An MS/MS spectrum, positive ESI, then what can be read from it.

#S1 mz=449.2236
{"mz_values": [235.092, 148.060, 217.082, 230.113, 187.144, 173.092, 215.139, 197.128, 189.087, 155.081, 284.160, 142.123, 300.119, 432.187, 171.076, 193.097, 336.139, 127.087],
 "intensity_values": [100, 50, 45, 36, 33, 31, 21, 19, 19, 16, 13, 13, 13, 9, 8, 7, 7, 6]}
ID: Tentative composition C18H33N4O9+. Confidence 0.89. RT = 0.6 min.
Fragment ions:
- 336.139 = C12H22N3O8+
- 300.119 = C12H18N3O6+
- 284.160 = C13H22N3O4+
- 235.092 = C8H15N2O6+
- 230.113 = C9H16N3O4+
- 217.082 = C8H13N2O5+
- 215.139 = C10H19N2O3+
- 197.128 = C10H17N2O2+
- 193.097 = C10H13N2O2+
- 189.087 = C7H13N2O4+
- 187.144 = C9H19N2O2+
- 173.092 = C7H13N2O3+
- 171.076 = C7H11N2O3+
- 155.081 = C7H11N2O2+
- 148.060 = C5H10NO4+
- 142.123 = C8H16NO+
- 127.087 = C6H11N2O+

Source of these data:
Sample origin: Streptomyces sp.
Instrument: Q Exactive
Run details: method: C18 reversed phase, positive mode DDA, Q Exactive; time: 14 days; material: culture extract; extract: methanol; medium: ISP-2 agar
Data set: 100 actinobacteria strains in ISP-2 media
